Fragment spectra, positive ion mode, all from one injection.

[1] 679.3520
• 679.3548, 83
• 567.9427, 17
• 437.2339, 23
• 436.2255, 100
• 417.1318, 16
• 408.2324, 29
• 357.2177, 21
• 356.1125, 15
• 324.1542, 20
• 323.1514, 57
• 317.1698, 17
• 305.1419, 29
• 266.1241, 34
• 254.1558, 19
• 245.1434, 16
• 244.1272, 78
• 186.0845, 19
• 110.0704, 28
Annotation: Ion formula probably C29H47N10O9+. Retention 2.1 min.
Possible structures for C29H46N10O9 [M+H]+ (probability): CC(C)CC(NC(=O)CNC(=O)C(CCC(N)=O)NC(=O)C(N)Cc1cnc[nH]1)C(=O)N1CCCC1C(=O)NC(CCC(N)=O)C(=O)O: 35% | not listed: 65%
Annotated peaks: 679.3548 = C29H47N10O9+ precursor | 417.1318 = C20H21N2O8+ | 408.2324 = C13H30N9O6+ | 254.1558 = C17H20NO+

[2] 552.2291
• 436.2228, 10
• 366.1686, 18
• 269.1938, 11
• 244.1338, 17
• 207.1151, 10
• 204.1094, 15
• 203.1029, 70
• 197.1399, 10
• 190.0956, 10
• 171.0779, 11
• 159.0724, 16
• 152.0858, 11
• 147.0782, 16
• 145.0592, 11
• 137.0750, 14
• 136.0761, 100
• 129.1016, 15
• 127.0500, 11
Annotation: Ion C24H34N5O10+, likely [M+H]+ of C24H33N5O10; structure open. This scan alone may not settle the call. Retention 2.1 min.
Possible structures for C24H33N5O10 [M+H]+ (probability): CC(NC(=O)C(N)CC(=O)O)C(=O)NC(Cc1ccc(O)cc1)C(=O)N1CCCC1C(=O)NC(CO)C(=O)O: 49% | not listed: 51%
Annotated peaks: 244.1338 = C15H18NO2+ | 204.1094 = C6H14N5O3+ | 203.1029 = C8H15N2O4+ | 197.1399 = C9H17N4O+ | 171.0779 = C7H11N2O3+ | 136.0761 = C8H10NO+ | 127.0500 = C5H7N2O2+

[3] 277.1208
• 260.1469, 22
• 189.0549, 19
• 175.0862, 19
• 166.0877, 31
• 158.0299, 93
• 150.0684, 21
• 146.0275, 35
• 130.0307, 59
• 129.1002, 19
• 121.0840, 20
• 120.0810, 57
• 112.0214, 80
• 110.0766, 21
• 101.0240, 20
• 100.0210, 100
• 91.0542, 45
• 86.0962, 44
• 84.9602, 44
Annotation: Small ions: 166.0877 C9H12NO2+, 120.0810 C8H10N+, 91.0542 C7H7+, 86.0962 C5H12N+. Often a marker: 120.0810 (phenylalanine immonium), 91.0542 (benzyl or tropylium), 86.0962 (leucine or isoleucine immonium); isomers are possible. Retention 2.2 min.

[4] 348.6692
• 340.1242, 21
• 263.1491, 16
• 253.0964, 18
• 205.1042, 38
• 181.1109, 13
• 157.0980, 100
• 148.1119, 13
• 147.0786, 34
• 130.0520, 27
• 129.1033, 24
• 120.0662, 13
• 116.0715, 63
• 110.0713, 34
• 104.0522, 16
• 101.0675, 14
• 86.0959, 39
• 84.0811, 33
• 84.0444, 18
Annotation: Small ions: 148.1119 C10H14N+, 129.1033 C6H13N2O+, 120.0662 C4H10NO3+, 116.0715 C5H10NO2+, 110.0713 C5H8N3+, 86.0959 C5H12N+, 84.0811 C5H10N+, 84.0444 C4H6NO+. Often a marker: 110.0713 (histidine immonium), 86.0959 (leucine or isoleucine immonium), 84.0811 (lysine or pipecolate immonium); isomers are possible. Retention 2.2 min.

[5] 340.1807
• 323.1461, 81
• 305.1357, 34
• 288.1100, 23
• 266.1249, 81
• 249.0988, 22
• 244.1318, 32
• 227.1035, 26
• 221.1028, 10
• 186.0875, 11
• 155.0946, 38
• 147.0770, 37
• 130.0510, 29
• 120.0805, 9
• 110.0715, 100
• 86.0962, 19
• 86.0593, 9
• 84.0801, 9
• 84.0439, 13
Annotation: Small ions: 130.0510 C5H8NO3+, 120.0805 C8H10N+, 86.0962 C5H12N+, 86.0593 C4H8NO+, 84.0801 C5H10N+, 84.0439 C4H6NO+. Often a marker: 86.0962 (leucine or isoleucine immonium); isomers are possible. Retention 2.2 min.

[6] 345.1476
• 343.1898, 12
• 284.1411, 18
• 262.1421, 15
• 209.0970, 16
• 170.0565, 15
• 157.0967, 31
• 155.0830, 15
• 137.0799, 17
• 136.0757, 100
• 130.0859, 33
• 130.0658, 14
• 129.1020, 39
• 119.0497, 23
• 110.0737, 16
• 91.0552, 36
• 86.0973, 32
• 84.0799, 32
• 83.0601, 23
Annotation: Small ions: 130.0658 C9H8N+, 91.0552 C7H7+, 86.0973 C5H12N+, 83.0601 C4H7N2+. Often a marker: 91.0552 (benzyl or tropylium), 86.0973 (leucine or isoleucine immonium); isomers are possible. Retention 2.2 min.

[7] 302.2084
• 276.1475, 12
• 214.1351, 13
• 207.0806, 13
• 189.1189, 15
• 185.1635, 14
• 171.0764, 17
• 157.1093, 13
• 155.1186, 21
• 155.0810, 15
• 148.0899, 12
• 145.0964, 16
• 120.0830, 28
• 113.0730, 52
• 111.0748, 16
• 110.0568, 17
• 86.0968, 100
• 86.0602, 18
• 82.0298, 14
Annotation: Ion formula probably C14H28N3O4+. This scan alone may not settle the call. Retention 2.2 min.

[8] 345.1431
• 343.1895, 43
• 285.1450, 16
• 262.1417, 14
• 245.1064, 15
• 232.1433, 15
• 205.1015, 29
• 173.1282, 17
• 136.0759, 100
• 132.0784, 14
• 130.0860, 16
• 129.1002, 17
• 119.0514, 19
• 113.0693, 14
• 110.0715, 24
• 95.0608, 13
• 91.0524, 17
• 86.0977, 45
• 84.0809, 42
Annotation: Ion formula probably C18H21N2O5+. This scan alone may not settle the call. Retention 2.2 min.

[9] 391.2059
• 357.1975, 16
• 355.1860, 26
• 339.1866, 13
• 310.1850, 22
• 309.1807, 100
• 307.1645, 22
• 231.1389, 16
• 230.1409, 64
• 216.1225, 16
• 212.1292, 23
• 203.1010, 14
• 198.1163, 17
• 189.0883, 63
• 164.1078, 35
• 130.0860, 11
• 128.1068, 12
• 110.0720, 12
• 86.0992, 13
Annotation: Ion C17H31N2O8+, likely [M+H]+ of C17H30N2O8; structure open. This scan alone may not settle the call. Retention 2.2 min.
Possible structures for C17H30N2O8 [M+H]+ (probability): CC(C)CC(NCC(=O)C(O)C(O)C(O)CO)C(=O)N1CCCC1C(=O)O (in silico): 14% | not listed: 86%
Annotated peaks: 355.1860 = C17H27N2O6+ | 309.1807 = C16H25N2O4+ | 307.1645 = C16H23N2O4+ | 231.1389 = C15H19O2+ | 230.1409 = C14H18N2O+• | 216.1225 = C10H18NO4+ | 212.1292 = C11H18NO3+ | 198.1163 = C13H14N2+• | 189.0883 = C7H13N2O4+ | 164.1078 = C10H14NO+ | 130.0860 = C6H12NO2+ | 128.1068 = C7H14NO+

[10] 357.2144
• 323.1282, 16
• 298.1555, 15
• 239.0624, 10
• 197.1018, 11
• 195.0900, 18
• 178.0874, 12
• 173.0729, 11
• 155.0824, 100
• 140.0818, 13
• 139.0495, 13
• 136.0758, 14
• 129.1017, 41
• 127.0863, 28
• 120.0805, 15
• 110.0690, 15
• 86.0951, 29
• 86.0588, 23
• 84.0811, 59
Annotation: Ion formula probably C16H29N4O5+. This scan alone may not settle the call. Retention 2.2 min.
Annotated peaks: 195.0900 = C10H13NO3+• | 178.0874 = C10H12NO2+ | 155.0824 = C7H11N2O2+ | 140.0818 = C6H10N3O+ | 136.0758 = C8H10NO+ | 129.1017 = C6H13N2O+ | 127.0863 = C6H11N2O+ | 120.0805 = C8H10N+ | 84.0811 = C5H10N+

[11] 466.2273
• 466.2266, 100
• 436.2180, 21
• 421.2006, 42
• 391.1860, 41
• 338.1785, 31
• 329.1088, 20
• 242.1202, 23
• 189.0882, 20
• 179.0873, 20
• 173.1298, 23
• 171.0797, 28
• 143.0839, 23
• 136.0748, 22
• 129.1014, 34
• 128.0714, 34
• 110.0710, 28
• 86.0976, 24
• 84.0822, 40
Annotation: Ion C19H33N5NaO7+, likely [M+Na]+ of C19H33N5O7; structure open. This ion alone may not settle the call. Retention 2.2 min.
Annotated peaks: 466.2266 = C19H33N5NaO7+ precursor | 436.2180 = C18H31N5NaO6+ | 391.1860 = C18H28N2NaO6+ | 171.0797 = C10H9N3+• | 136.0748 = C6H8N4+• | 128.0714 = C6H10NO2+ | 110.0710 = C5H8N3+ | 86.0976 = C5H12N+

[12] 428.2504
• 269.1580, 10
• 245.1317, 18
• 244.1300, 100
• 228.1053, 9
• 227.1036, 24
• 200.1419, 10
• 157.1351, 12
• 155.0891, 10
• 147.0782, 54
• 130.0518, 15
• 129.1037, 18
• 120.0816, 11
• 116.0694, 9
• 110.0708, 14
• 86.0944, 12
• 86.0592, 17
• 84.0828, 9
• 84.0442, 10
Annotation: Ion formula probably C19H34N5O6+. Retention 2.2 min.
Annotated peaks: 244.1300 = C10H18N3O4+ | 227.1036 = C10H15N2O4+ | 120.0816 = C8H10N+ | 110.0708 = C5H8N3+ | 84.0442 = C4H6NO+

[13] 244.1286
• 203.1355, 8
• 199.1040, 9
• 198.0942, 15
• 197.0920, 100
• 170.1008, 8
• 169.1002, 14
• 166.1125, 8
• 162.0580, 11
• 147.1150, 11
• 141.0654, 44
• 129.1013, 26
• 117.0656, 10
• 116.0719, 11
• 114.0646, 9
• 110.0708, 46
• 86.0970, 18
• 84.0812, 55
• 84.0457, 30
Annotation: Ion C10H18N3O4+, likely [M+H]+ of C10H17N3O4; structure open. This scan alone may not settle the call. Retention 2.3 min.
Possible structures for C10H17N3O4 [M+H]+ (probability): NC(=O)CCC(NC(=O)CCN1CC1)C(=O)O (in silico): 6% | glutaminylproline, NC(=O)CCC(N)C(=O)N1CCCC1C(=O)O: 4% | not listed: 90%
Annotated peaks: 197.0920 = C9H13N2O3+ | 141.0654 = C6H9N2O2+ | 117.0656 = C4H9N2O2+ | 110.0708 = C5H8N3+ | 86.0970 = C5H12N+ | 84.0812 = C5H10N+

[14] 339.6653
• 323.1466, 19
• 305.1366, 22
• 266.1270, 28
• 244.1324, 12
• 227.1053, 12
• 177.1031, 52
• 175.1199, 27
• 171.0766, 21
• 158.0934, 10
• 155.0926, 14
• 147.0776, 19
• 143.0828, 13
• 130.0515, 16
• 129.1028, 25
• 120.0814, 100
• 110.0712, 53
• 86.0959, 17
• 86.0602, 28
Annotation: Small ions: 129.1028 C6H13N2O+, 120.0814 C8H10N+, 110.0712 C5H8N3+, 86.0959 C5H12N+, 86.0602 C4H8NO+. Often a marker: 120.0814 (phenylalanine immonium), 110.0712 (histidine immonium), 86.0959 (leucine or isoleucine immonium); isomers are possible. Retention 2.3 min.

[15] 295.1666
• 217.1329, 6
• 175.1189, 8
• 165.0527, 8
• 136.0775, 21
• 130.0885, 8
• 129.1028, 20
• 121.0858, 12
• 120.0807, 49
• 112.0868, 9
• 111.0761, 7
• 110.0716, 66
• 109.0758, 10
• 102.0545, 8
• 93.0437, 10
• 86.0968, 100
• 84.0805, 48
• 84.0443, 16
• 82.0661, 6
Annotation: [M+H]+ of C15H22N2O4; probably H-Leu-Tyr-OH, CC(C)CC(N)C(=O)NC(Cc1ccc(O)cc1)C(=O)O or a near isomer. Retention 2.3 min.
Possible structures for C15H22N2O4 [M+H]+ (probability): H-Leu-Tyr-OH, CC(C)CC(N)C(=O)NC(Cc1ccc(O)cc1)C(=O)O: 12% | 2-(6-aminohexanoylamino)-3-(4-hydroxyphenyl)propanoic acid, NCCCCCC(=O)NC(Cc1ccc(O)cc1)C(=O)O: 5% | not listed: 83%
Annotated peaks: 217.1329 = C13H17N2O+ | 129.1028 = C6H13N2O+ | 120.0807 = C8H10N+ | 109.0758 = C6H9N2+ | 102.0545 = C4H8NO2+ | 86.0968 = C5H12N+ | 84.0805 = C5H10N+ | 84.0443 = C4H6NO+ | 82.0661 = C5H8N+

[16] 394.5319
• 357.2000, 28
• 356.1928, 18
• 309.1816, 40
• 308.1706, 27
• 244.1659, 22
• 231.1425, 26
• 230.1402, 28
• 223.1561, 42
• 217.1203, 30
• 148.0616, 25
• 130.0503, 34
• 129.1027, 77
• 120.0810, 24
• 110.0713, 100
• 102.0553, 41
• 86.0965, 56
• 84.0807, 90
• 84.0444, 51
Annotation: Small ions: 130.0503 C5H8NO3+, 129.1027 C6H13N2O+, 120.0810 C8H10N+, 110.0713 C5H8N3+, 102.0553 C4H8NO2+, 86.0965 C5H12N+, 84.0807 C5H10N+, 84.0444 C4H6NO+. Often a marker: 120.0810 (phenylalanine immonium), 110.0713 (histidine immonium), 86.0965 (leucine or isoleucine immonium); isomers are possible. Retention 2.3 min.

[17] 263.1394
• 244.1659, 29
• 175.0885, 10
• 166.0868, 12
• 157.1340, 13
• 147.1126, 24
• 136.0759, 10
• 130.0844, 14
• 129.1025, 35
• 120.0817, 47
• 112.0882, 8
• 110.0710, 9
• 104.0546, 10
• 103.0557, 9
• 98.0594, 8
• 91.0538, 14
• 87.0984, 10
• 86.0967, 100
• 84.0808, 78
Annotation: Ion C14H19N2O3+, likely [M+H]+ of C14H18N2O3; structure open. This scan alone may not settle the call. Retention 2.4 min.
Annotated peaks: 166.0868 = C9H12NO2+ | 147.1126 = C6H15N2O2+ | 136.0759 = C8H10NO+ | 129.1025 = C6H13N2O+ | 120.0817 = C8H10N+ | 98.0594 = C5H8NO+ | 91.0538 = C7H7+ | 86.0967 = C5H12N+ | 84.0808 = C5H10N+

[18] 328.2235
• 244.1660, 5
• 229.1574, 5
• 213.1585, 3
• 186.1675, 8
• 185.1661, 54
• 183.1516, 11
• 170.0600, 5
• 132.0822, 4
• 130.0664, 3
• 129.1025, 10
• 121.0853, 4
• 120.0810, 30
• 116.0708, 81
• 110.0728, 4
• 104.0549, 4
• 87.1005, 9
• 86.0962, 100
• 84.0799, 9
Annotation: Tentatively Ile-Val-Pro, CCC(C)C(N)C(=O)NC(C(=O)N1CCCC1C(=O)O)C(C)C or a related isomer (C16H29N3O4, [M+H]+). Retention 2.4 min.
Possible structures for C16H29N3O4 [M+H]+ (probability): Val-Leu-Pro, CC(C)CC(NC(=O)C(N)C(C)C)C(=O)N1CCCC1C(=O)O: 4% | Leu-Val-Pro, CC(C)CC(N)C(=O)NC(C(=O)N1CCCC1C(=O)O)C(C)C: 4% | Val-Ile-Pro, CCC(C)C(NC(=O)C(N)C(C)C)C(=O)N1CCCC1C(=O)O: 3% | Ile-Val-Pro, CCC(C)C(N)C(=O)NC(C(=O)N1CCCC1C(=O)O)C(C)C: 3% | not listed: 86%
Annotated peaks: 244.1660 = C11H22N3O3+ | 185.1661 = C10H21N2O+ | 170.0600 = C11H8NO+ | 129.1025 = C6H13N2O+ | 120.0810 = C8H10N+ | 116.0708 = C5H10NO2+ | 86.0962 = C5H12N+

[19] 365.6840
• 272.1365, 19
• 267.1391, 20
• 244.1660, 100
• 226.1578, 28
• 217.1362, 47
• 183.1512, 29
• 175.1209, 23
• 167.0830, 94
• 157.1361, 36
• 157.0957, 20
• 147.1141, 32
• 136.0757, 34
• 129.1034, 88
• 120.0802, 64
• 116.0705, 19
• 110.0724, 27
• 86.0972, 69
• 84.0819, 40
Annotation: Small ions: 129.1034 C6H13N2O+, 120.0802 C8H10N+, 116.0705 C5H10NO2+, 86.0972 C5H12N+, 84.0819 C5H10N+. Often a marker: 120.0802 (phenylalanine immonium), 86.0972 (leucine or isoleucine immonium), 84.0819 (lysine or pipecolate immonium); isomers are possible. Retention 2.5 min.

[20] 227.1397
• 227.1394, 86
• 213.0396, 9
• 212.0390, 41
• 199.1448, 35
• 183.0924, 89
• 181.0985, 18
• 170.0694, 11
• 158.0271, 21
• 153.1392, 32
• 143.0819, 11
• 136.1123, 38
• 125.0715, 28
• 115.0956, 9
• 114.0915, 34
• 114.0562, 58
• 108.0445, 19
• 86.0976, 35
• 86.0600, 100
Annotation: [M+H]+ of C11H18N2O3; probably cyclo(L-Leu-L-4-Hyp), CC(C)CC1NC(=O)C2CC(O)CN2C1=O or a near isomer. Retention 2.5 min.
Possible structures for C11H18N2O3 [M+H]+ (probability): cyclo(L-Leu-L-4-Hyp), CC(C)CC1NC(=O)C2CC(O)CN2C1=O: 25% | CC(C)CC1NC(=O)C2C(O)CCN2C1=O: 13% | CCC(C)C1NC(=O)C2CC(O)CN2C1=O: 5% | not listed: 57%
Annotated peaks: 227.1394 = C11H19N2O3+ precursor | 199.1448 = C10H19N2O2+ | 181.0985 = C9H13N2O2+ | 170.0694 = C7H10N2O3+• | 153.1392 = C9H17N2+ | 143.0819 = C6H11N2O2+ | 136.1123 = C9H14N+ | 125.0715 = C6H9N2O+ | 114.0915 = C6H12NO+ | 114.0562 = C5H8NO2+ | 108.0445 = C6H6NO+ | 86.0976 = C5H12N+ | 86.0600 = C4H8NO+

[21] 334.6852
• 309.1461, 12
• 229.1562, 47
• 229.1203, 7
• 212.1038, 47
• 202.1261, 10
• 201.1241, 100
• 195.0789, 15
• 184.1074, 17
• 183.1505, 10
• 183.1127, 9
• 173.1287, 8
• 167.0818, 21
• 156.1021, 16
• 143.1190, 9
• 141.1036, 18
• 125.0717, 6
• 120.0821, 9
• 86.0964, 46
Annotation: Small ions: 125.0717 C6H9N2O+, 86.0964 C5H12N+. Often a marker: 86.0964 (leucine or isoleucine immonium); isomers are possible. Retention 2.7 min.

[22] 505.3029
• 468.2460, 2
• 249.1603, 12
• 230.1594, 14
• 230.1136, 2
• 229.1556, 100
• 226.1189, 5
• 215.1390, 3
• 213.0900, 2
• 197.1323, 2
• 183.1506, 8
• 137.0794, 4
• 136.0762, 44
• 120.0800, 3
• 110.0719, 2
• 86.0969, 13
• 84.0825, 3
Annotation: Tentatively CCC(C)C(NC(=O)C1CCCN1C(=O)C(NC(=O)C(N)Cc1ccc(O)cc1)C(C)CC)C(=O)O or a related isomer (C26H40N4O6, [M+H]+). Retention 2.8 min.
Possible structures for C26H40N4O6 [M+H]+ (probability): CCC(C)C(NC(=O)C1CCCN1C(=O)C(NC(=O)C(N)Cc1ccc(O)cc1)C(C)CC)C(=O)O: 38% | CCC(C)C(NC(=O)C1CCCN1C(=O)C(CC(C)C)NC(=O)C(N)Cc1ccc(O)cc1)C(=O)O (in silico): 3% | CCC(C)C(NC(=O)C(N)Cc1ccc(O)cc1)C(=O)N1CCCC1C(=O)NC(CC(C)C)C(=O)O (in silico): 3% | not listed: 56%
Annotated peaks: 249.1603 = C14H21N2O2+ | 229.1556 = C11H21N2O3+ | 226.1189 = C10H16N3O3+ | 183.1506 = C10H19N2O+ | 136.0762 = C8H10NO+ | 86.0969 = C5H12N+

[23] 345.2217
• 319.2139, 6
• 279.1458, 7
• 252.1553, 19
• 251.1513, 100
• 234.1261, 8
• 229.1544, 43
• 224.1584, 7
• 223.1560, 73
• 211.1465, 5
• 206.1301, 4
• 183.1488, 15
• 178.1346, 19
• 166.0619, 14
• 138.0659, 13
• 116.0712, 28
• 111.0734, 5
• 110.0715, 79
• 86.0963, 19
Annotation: Probably not a sample metabolite as such: magnesium adduct ion, MgC13H34N2O5Na+. Retention 2.8 min.

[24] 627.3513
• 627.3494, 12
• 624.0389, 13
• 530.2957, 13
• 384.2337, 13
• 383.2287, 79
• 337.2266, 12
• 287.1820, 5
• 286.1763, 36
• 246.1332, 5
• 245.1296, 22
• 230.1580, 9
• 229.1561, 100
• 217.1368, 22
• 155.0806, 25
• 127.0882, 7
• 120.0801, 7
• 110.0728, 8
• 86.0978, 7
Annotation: Tentatively Isoleucine, L-prolyl-phenylalanyl-prolylglycyl-prolyl-, CCC(C)C(NC(=O)C1CCCN1C(=O)CNC(=O)C1CCCN1C(=O)C(Cc1ccccc1)NC(=O)C1CCCN1)C(=O)O or a related isomer (C32H46N6O7, [M+H]+). Likely class: Polypeptides. Retention 2.8 min.
Possible structures for C32H46N6O7 [M+H]+ (probability): Isoleucine, L-prolyl-phenylalanyl-prolylglycyl-prolyl-, CCC(C)C(NC(=O)C1CCCN1C(=O)CNC(=O)C1CCCN1C(=O)C(Cc1ccccc1)NC(=O)C1CCCN1)C(=O)O: 70% | CC(C)CC(NC(=O)C1CCCN1C(=O)CNC(=O)C1CCCN1C(=O)C(Cc1ccccc1)NC(=O)C1CCCN1)C(=O)O (in silico): 3% | not listed: 27%
Annotated peaks: 627.3494 = C32H47N6O7+ precursor | 530.2957 = C27H40N5O6+ | 383.2287 = C18H31N4O5+ | 286.1763 = C13H24N3O4+ | 245.1296 = C14H17N2O2+ | 229.1561 = C11H21N2O3+ | 155.0806 = C5H9N5O+• | 120.0801 = C8H10N+

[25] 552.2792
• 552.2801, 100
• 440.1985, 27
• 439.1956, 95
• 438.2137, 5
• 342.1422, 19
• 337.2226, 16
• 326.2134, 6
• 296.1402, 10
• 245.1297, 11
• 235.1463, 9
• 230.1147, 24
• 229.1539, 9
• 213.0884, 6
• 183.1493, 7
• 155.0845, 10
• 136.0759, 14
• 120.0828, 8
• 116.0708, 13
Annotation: Tentatively CCC(C)C(NC(=O)C1CCCN1C(=O)C(Cc1ccccc1)NC(=O)C1CCCN1C(=O)CN)C(=O)O or a related isomer (C27H39N5O6, [M+Na]+). Retention 2.9 min.
Possible structures for C27H39N5O6 [M+Na]+ (probability): CCC(C)C(NC(=O)C1CCCN1C(=O)C(Cc1ccccc1)NC(=O)C1CCCN1C(=O)CN)C(=O)O: 11% | CC(C)CC(NC(=O)C1CCCN1C(=O)C(Cc1ccccc1)NC(=O)C1CCCN1C(=O)CN)C(=O)O: 5% | not listed: 84%
Annotated peaks: 552.2801 = C27H39N5NaO6+ precursor | 439.1956 = C21H28N4NaO5+ | 326.2134 = C21H28NO2+ | 183.1493 = C10H19N2O+ | 136.0759 = C8H10NO+ | 116.0708 = C5H10NO2+

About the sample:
Instrument: maXis
Study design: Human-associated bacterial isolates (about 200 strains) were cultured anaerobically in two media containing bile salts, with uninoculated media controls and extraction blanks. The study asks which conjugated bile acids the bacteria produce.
Extract: methanol
Time: 72 h anaerobic incubation
Strain: Propionibacterium acnes HL043PA2
Medium: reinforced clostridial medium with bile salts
Run type: medium control
Method: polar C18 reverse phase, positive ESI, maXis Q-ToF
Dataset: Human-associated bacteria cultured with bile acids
